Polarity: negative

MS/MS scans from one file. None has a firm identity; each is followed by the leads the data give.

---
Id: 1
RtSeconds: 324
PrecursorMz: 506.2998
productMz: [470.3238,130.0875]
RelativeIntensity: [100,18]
Ion C24H45ClN3O6-, likely [M+Cl]- of C24H45N3O6; structure open. This ion alone may not settle the call.
Peak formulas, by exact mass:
  470.3238 C24H44N3O6- (loss of HCl)
  130.0875 C6H12NO2-

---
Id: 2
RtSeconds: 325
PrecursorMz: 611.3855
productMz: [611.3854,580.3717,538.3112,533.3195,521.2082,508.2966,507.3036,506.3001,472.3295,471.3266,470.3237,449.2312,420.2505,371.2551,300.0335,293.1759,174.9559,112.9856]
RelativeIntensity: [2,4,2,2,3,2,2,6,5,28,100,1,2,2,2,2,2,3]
Ion C30H52N5O8-, likely [M-H]- of C30H53N5O8; structure open. The selected precursor is its M+1 isotope peak.

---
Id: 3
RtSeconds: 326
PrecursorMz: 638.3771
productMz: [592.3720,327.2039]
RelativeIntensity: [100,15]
Tentative composition C31H52N5O9-. Class: Peptidomimetics.
Peak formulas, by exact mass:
  592.3720 C30H50N5O7- (loss of CH2O2)
  327.2039 C15H27N4O4-

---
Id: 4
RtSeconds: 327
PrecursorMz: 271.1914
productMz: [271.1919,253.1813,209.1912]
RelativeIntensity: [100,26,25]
Ion C15H27O4-, likely [M-H]- of C15H28O4; structure open. Class: Fatty Acyls.
Candidates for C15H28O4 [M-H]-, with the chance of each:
  Pentadecanedioic acid, O=C(O)CCCCCCCCCCCCCC(=O)O 0.46
  2,6,10-trimethyldodecanedioic acid, CC(CCCC(C)CC(=O)O)CCCC(C)C(=O)O 0.04
  something else 0.50
Peak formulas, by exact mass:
  271.1919 C15H27O4- (precursor)
  253.1813 C15H25O3- (loss of H2O)
  209.1912 C14H25O- (loss of CH2O3)

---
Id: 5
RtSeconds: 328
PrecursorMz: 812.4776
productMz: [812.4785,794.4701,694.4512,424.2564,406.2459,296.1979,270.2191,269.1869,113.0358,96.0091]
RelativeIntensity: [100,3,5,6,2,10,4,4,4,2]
Small ions: 113.0358 C4H5N2O2-, 96.0091 C4H2NO2-.

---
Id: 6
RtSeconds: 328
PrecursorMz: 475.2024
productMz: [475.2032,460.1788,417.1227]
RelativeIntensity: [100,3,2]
Tentative composition C31H27N2O3-.
Candidates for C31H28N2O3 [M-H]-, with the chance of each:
  CCN(CC)c1ccc2c(c1)Oc1cc(C)c(Nc3ccccc3)cc1C21OC(=O)c2ccccc21 0.08
  COc1ccc(N2C(=O)C3c4[nH]c5ccccc5c4C4CCC(c5ccccc5)CC4C3C2=O)cc1 0.04
  COc1ccc2[nH]c3c(c2c1)C1CCC(c2ccccc2)CC1C1C(=O)N(c2ccccc2)C(=O)C31 0.03
  something else 0.85
Peak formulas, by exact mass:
  475.2032 C31H27N2O3- (precursor)
  460.1788 C30H24N2O3-•

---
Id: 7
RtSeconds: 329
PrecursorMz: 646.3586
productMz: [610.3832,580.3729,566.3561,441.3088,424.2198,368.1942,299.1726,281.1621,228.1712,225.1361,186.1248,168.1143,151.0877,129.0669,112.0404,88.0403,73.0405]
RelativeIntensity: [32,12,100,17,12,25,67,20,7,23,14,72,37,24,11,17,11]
Ion C30H53ClN5O8-, likely [M+Cl]- of C30H53N5O8; structure open. Class: Peptidomimetics.
Peak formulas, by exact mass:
  610.3832 C30H52N5O8- (loss of HCl)
  580.3729 C29H50N5O7- (loss of CH3ClO)
  566.3561 C28H48N5O7- (loss of C2H5ClO)
  441.3088 C22H41N4O5-
  424.2198 C19H30N5O6-
  368.1942 C16H26N5O5-
  299.1726 C13H23N4O4-
  281.1621 C13H21N4O3-
  228.1712 C11H22N3O2-
  225.1361 C10H17N4O2-
  186.1248 C8H16N3O2-
  168.1143 C8H14N3O-
  151.0877 C8H11N2O-
  129.0669 C5H9N2O2-
  112.0404 C5H6NO2-
  88.0403 C3H6NO2-
  73.0405 C2H5N2O-

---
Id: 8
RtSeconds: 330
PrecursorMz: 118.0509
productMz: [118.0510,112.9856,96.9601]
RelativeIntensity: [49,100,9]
Tentative composition C4H8NO3-. Much of the strong signal is not assigned to this ion.

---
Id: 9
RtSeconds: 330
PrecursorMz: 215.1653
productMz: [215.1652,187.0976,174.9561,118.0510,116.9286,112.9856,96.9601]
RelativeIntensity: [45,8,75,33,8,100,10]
Tentative composition C12H23O3-. Much of the strong signal is not assigned to this ion.

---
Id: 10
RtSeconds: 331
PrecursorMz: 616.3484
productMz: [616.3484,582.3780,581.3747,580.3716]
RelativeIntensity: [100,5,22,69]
Ion C29H51ClN5O7-, likely [M+Cl]- of C29H51N5O7; structure open. This ion alone may not settle the call.
Peak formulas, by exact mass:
  616.3484 C29H51ClN5O7- (precursor)
  580.3716 C29H50N5O7- (loss of HCl)

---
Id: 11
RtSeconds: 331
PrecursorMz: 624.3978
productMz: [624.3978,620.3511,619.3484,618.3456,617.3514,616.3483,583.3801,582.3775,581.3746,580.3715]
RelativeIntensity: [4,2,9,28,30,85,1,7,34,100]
Composition C31H54N5O8-; not identified further. A better scan would help confirm this. Much of the strong signal is not assigned to this ion.

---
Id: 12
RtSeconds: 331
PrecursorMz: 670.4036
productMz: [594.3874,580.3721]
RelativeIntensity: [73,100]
Composition C32H56N5O10-; not identified further. This ion alone may not settle the call.
Peak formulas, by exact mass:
  594.3874 C30H52N5O7- (loss of C2H4O3)
  580.3721 C29H50N5O7- (loss of C3H6O3)

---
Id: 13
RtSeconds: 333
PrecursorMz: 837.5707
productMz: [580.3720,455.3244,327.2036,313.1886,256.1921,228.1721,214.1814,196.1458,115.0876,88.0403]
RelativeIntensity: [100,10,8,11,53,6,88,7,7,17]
Small ions: 115.0876 C5H11N2O-, 88.0403 C3H6NO2-.

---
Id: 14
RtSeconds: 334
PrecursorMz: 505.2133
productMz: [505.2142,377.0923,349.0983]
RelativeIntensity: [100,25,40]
Tentative composition C32H29N2O4-. A better scan would help confirm this.
Peak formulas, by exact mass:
  505.2142 C32H29N2O4- (precursor)
  377.0923 C24H13N2O3-
  349.0983 C23H13N2O2-

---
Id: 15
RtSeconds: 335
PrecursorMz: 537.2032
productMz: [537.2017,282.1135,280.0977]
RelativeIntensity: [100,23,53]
Tentative composition C32H29N2O6-.
Peak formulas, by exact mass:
  537.2017 C32H29N2O6- (precursor)
  282.1135 C17H16NO3-
  280.0977 C17H14NO3-

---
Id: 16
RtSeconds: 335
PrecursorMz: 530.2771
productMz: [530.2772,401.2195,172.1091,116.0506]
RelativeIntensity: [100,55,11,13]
Ion C30H36N5O4-, likely [M-H]- of C30H37N5O4; structure open. Class: Carboxylic acids and derivatives.
Peak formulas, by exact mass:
  530.2772 C30H36N5O4- (precursor)
  401.2195 C21H29N4O4-
  172.1091 C7H14N3O2-
  116.0506 C8H6N-

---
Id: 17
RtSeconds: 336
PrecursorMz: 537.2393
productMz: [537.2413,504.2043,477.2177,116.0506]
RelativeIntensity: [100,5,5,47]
Ion C33H33N2O5-, likely [M-H]- of C33H34N2O5; structure open.
Peak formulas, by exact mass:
  537.2413 C33H33N2O5- (precursor)
  504.2043 C32H28N2O4-•
  477.2177 C31H29N2O3- (loss of C2H4O2)
  116.0506 C8H6N-

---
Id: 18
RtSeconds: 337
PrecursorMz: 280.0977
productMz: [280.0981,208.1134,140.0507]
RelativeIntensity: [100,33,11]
Ion C17H14NO3-, likely [M-H]- of C17H15NO3; structure open.
Peak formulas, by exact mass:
  280.0981 C17H14NO3- (precursor)
  208.1134 C15H14N- (loss of C2O3)
  140.0507 C10H6N-

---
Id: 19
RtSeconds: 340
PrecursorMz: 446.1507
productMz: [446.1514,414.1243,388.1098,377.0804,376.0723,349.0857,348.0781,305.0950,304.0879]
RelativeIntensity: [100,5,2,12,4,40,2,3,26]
Losses from the precursor: CH4O to 414.1243. Ranked ion formulas (unconfirmed): C28H20N3O3- (score 0.69, explains 93%); C19H30NO7P2- (score 0.16, explains 100%). Top candidate: [M-H]- of C28H21N3O3. If C28H20N3O3-: main product ions: 414.1243 C27H16N3O2-, 388.1098 C25H14N3O2-.

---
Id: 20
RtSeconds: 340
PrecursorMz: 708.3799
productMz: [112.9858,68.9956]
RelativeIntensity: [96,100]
[M+CF3COO]- of C30H53N5O7; a weak lead is CCCCCCC(C)C1OC(=O)CNC(=O)C(C)NC(=O)C(CC(C)C)NC(=O)C(C(C)C)NC(=O)CNC(=O)C1C or something close to it. Class: Peptidomimetics. This ion alone may not settle the call.
Peak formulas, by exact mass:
  112.9858 C2F3O2-
  68.9956 CF3-

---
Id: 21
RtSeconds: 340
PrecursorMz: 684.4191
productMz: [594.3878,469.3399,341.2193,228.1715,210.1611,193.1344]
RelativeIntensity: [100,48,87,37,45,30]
Tentative composition C33H58N5O10-.
Peak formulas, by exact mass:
  594.3878 C30H52N5O7- (loss of C3H6O3)
  469.3399 C24H45N4O5-
  341.2193 C16H29N4O4-
  228.1715 C11H22N3O2-
  210.1611 C11H20N3O-
  193.1344 C11H17N2O-

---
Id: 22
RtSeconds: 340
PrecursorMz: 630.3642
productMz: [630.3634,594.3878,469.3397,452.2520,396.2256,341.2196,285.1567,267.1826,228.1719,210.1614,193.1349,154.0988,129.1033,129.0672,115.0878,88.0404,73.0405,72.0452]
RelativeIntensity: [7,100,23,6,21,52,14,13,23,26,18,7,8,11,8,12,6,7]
Tentative composition C30H53ClN5O7-.
Candidates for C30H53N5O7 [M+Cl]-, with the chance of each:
  emericellamide C, CCCCCCCC1OC(=O)C(C)NC(=O)C(C)NC(=O)C(CC(C)C)NC(=O)C(C(C)C)NC(=O)CNC(=O)C1C 0.09
  emericellamide D, CCCCCCC(C)C1CC(=O)NCC(=O)NC(C(C)C)C(=O)NC(CC(C)C)C(=O)NC(C)C(=O)NC(C)C(=O)O1 0.04
  CCCCCCCC1OC(=O)C(CC(C)C)NC(=O)C(C(C)C)NC(=O)C(C)NC(=O)C(C)NC(=O)CNC(=O)C1C 0.04
  something else 0.83
Peak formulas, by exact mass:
  630.3634 C30H53ClN5O7- (precursor)
  594.3878 C30H52N5O7- (loss of HCl)
  469.3397 C24H45N4O5-
  452.2520 C21H34N5O6-
  396.2256 C18H30N5O5-
  341.2196 C16H29N4O4-
  285.1567 C12H21N4O4-
  267.1826 C13H23N4O2-
  228.1719 C11H22N3O2-
  210.1614 C11H20N3O-
  193.1349 C11H17N2O-
  154.0988 C7H12N3O-
  129.1033 C6H13N2O-
  129.0672 C5H9N2O2-
  115.0878 C5H11N2O-
  88.0404 C3H6NO2-
  73.0405 C2H5N2O-
  72.0452 C3H6NO-

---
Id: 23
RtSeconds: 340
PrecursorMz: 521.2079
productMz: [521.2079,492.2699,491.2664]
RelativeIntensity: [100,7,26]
Composition C32H29N2O5-; not identified further. A better scan would help confirm this.

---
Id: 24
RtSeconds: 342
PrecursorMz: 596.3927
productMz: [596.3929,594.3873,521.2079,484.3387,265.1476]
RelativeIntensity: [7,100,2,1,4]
Tentative composition C29H59NO9P-. Much of the strong signal is not assigned to this ion.

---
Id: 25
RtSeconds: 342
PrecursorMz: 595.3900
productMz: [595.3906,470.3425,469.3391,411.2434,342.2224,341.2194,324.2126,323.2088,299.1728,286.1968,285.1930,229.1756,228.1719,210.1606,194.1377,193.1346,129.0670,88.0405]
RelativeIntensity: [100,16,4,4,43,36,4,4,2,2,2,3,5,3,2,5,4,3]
Composition C30H52N5O7-; not identified further. The selected precursor is its M+1 isotope peak.
